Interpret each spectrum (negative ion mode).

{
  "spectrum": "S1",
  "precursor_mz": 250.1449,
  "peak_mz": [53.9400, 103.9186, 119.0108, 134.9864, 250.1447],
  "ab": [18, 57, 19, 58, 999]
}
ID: Reads as inorganic or metal-containing ion. A better scan would help confirm this. Confidence 0.78. Retention 25.2 min. Energy setting: 21.5.

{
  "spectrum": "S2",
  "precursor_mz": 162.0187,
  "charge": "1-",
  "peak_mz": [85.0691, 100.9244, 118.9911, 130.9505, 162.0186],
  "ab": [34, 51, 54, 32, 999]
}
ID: Reads as inorganic or metal-containing ion. A better scan would help confirm this. Confidence 0.78. Retention 25.2 min. Energy setting: 21.5.

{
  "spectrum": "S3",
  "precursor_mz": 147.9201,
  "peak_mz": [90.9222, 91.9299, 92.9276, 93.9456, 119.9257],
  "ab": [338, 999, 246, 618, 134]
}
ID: Reads as inorganic or metal-containing ion. Confidence 0.80. Retention 25.1 min. Energy setting: 21.5.

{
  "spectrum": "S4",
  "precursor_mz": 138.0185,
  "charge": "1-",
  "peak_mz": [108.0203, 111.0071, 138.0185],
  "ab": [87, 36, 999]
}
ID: Reads as inorganic or metal-containing ion. A better scan would help confirm this. Confidence 0.78. Retention 25.1 min. Energy setting: 21.5.

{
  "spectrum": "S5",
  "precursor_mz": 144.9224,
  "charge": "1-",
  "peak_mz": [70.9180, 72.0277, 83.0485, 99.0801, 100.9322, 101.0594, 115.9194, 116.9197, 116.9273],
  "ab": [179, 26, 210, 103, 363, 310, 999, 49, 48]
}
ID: Reads as inorganic or metal-containing ion. Confidence 0.80. Retention 25.2 min. Energy setting: 21.5.

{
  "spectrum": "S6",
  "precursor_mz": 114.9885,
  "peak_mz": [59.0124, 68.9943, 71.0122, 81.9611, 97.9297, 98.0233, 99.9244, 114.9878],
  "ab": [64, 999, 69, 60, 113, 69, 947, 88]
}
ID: Reads as inorganic or metal-containing ion. A better scan would help confirm this. Confidence 0.78. The spectrum may be mixed. Retention 25.2 min. Energy setting: 21.5.

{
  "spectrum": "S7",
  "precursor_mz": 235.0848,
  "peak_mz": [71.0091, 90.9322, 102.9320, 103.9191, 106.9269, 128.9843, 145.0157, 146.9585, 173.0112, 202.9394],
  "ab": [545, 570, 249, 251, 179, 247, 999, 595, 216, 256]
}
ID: Reads as inorganic or metal-containing ion. A better scan would help confirm this. Confidence 0.78. Retention 25.2 min. Energy setting: 21.5.

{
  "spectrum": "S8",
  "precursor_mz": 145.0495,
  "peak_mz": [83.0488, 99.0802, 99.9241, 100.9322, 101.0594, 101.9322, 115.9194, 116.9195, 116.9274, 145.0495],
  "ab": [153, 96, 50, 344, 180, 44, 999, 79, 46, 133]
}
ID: Reads as inorganic or metal-containing ion. Confidence 0.80. The spectrum may be mixed. Retention 25.1 min. Energy setting: 21.5.

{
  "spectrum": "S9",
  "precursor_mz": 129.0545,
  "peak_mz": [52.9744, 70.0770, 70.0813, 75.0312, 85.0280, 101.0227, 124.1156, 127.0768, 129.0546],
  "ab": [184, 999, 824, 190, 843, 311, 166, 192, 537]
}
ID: Mass differences fit C2H4 to 101.0227. No confident formula. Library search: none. The spectrum may be mixed. Retention 25.2 min. Energy setting: 21.5.

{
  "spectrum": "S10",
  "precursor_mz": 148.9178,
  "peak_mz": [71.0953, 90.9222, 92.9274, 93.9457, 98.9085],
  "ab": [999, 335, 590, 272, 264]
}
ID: Reads as inorganic or metal-containing ion. Confidence 0.65. Retention 25.2 min. Energy setting: 21.5.

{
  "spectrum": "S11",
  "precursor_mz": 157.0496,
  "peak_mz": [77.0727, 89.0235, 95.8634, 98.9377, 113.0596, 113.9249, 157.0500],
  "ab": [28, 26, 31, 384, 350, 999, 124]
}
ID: Reads as inorganic or metal-containing ion. Confidence 0.80. The spectrum may be mixed. Retention 25.2 min. Energy setting: 21.5.

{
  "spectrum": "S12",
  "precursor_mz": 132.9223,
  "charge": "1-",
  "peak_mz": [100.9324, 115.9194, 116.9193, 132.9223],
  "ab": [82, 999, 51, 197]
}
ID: Reads as inorganic or metal-containing ion. A better scan would help confirm this. Confidence 0.78. Retention 25.1 min. Energy setting: 21.5.

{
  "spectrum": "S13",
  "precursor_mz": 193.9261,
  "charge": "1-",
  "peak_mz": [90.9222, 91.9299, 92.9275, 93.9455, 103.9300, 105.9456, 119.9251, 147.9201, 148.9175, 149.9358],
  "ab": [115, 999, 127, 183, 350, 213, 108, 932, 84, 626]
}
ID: Reads as inorganic or metal-containing ion. Confidence 0.80. Retention 25.2 min. Energy setting: 21.5.

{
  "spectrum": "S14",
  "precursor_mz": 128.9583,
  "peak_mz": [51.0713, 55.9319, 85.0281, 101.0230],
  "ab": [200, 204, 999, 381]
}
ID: Reads as inorganic or metal-containing ion. A better scan would help confirm this. Confidence 0.78. The spectrum may be mixed. Retention 25.2 min. Energy setting: 21.5.

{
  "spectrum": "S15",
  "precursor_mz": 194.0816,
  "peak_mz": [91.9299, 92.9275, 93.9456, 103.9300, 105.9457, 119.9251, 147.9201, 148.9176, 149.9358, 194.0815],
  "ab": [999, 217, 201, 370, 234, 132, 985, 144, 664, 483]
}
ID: Reads as inorganic or metal-containing ion. Confidence 0.80. The spectrum may be mixed. Retention 25.1 min. Energy setting: 21.5.

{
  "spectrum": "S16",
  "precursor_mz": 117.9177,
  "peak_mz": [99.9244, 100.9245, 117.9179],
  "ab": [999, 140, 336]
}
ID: Reads as inorganic or metal-containing ion. A better scan would help confirm this. Confidence 0.78. The spectrum may be mixed. Retention 25.1 min. Energy setting: 21.5.

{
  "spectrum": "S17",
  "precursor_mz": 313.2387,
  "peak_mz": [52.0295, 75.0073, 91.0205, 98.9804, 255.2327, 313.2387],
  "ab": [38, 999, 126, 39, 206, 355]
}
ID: C18H33O4-; most likely C18H34O4 as [M-H]-. No structure assigned. Retention 25.2 min. Energy setting: 21.5.

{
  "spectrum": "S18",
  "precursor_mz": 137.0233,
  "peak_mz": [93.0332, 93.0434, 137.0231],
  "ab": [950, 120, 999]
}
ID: Reads as inorganic or metal-containing ion. A better scan would help confirm this. Confidence 0.78. Retention 25.2 min. Energy setting: 21.5.

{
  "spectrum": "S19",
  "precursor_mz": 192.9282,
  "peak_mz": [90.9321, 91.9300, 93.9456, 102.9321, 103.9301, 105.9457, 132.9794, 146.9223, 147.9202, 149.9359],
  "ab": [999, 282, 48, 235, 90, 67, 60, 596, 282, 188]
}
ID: Reads as inorganic or metal-containing ion. Confidence 0.80. Retention 25.2 min. Energy setting: 21.5.

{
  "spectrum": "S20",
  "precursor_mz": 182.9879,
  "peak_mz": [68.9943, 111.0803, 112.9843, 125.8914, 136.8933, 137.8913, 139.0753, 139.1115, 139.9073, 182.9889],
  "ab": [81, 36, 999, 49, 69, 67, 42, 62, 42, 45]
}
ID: Reads as inorganic or metal-containing ion. Confidence 0.80. Retention 25.1 min. Energy setting: 21.5.

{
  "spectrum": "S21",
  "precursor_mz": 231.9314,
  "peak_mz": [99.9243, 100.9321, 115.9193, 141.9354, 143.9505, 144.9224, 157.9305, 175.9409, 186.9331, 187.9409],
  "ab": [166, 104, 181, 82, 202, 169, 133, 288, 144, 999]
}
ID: Reads as inorganic or metal-containing ion. Confidence 0.80. Retention 25.2 min. Energy setting: 21.5.

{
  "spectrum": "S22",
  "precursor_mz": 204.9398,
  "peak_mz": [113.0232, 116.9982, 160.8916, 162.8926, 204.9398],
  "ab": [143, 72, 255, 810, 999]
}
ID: Reads as inorganic or metal-containing ion. Confidence 0.80. Retention 25.2 min. Energy setting: 21.5.

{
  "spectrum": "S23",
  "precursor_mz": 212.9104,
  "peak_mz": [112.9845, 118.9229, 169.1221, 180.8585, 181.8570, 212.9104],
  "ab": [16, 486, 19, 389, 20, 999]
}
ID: Reads as inorganic or metal-containing ion. Confidence 0.80. Retention 25.1 min. Energy setting: 21.5.

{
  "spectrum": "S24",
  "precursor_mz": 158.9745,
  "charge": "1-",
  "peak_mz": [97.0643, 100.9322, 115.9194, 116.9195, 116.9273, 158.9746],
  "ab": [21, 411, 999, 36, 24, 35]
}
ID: Reads as inorganic or metal-containing ion. Confidence 0.80. Retention 25.2 min. Energy setting: 21.5.

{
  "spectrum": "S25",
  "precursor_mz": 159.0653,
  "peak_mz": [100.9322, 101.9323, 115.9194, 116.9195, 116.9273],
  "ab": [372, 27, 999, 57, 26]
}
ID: Reads as inorganic or metal-containing ion. Confidence 0.80. The spectrum may be mixed. Retention 25.2 min. Energy setting: 21.5.

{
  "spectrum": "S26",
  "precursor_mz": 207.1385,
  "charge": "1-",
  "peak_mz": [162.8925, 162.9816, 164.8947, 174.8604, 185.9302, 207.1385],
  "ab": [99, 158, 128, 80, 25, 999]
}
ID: Tentative composition C13H19O2-. Possibly formed in the source. The spectrum may be mixed. Retention 25.2 min. Energy setting: 21.5.

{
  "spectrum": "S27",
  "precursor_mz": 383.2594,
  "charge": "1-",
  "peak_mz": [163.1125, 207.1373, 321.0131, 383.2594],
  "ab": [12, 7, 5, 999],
  "assignment": ["C11H15O-", "", "", "C25H35O3- precursor"]
}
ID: Tentative composition C25H35O3-. Confidence 0.82. Retention 25.2 min. Energy setting: 21.5.

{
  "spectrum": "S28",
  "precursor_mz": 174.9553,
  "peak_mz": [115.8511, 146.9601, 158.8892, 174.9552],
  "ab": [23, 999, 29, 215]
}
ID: Reads as inorganic or metal-containing ion. A better scan would help confirm this. Confidence 0.78. Retention 25.1 min. Energy setting: 21.5.

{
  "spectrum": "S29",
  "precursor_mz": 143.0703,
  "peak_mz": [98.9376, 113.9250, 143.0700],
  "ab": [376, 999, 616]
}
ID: Reads as inorganic or metal-containing ion. Confidence 0.80. The spectrum may be mixed. Retention 25.1 min. Energy setting: 21.5.

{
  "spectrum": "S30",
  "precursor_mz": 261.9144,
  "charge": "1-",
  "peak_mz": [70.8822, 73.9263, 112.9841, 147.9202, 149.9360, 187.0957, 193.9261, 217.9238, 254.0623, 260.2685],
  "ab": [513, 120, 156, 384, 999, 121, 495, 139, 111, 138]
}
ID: Reads as inorganic or metal-containing ion. Confidence 0.80. Retention 25.2 min. Energy setting: 21.5.

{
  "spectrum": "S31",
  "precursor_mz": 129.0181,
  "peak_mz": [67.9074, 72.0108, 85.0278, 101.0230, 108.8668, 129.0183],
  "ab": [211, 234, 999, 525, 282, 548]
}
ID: Reads as inorganic or metal-containing ion. A better scan would help confirm this. Confidence 0.78. The spectrum may be mixed. Retention 25.2 min. Energy setting: 21.5.

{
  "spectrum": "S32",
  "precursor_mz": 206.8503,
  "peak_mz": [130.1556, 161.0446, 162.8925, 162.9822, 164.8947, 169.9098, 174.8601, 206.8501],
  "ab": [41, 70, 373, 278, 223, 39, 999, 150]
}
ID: Reads as inorganic or metal-containing ion. Confidence 0.80. The spectrum may be mixed. Retention 25.1 min. Energy setting: 21.5.

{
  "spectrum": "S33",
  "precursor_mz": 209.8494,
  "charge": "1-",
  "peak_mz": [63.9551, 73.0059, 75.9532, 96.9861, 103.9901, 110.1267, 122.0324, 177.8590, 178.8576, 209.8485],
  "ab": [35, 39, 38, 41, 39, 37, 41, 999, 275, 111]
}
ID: Reads as inorganic or metal-containing ion. Confidence 0.65. Retention 25.1 min. Energy setting: 21.5.

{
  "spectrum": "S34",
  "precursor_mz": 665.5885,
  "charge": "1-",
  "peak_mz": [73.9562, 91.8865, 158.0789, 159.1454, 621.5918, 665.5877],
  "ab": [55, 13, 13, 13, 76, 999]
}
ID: Reads as inorganic or metal-containing ion. Confidence 0.65. Retention 25.2 min. Energy setting: 21.5.

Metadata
Species: Solanum lycopersicum
Acquired on: Thermo Q Exactive Plus Orbitrap
This injection: material: roots; strain: Moneymaker; treatment: hypoxia (48 h waterlogging); extract: isopropanol/chloroform/methanol lipid extraction; method: C30 reversed phase, negative mode; chromatography: Reversed phase; Thermo Accucore C30 (150 x 2.1mm,2.6um)
Title: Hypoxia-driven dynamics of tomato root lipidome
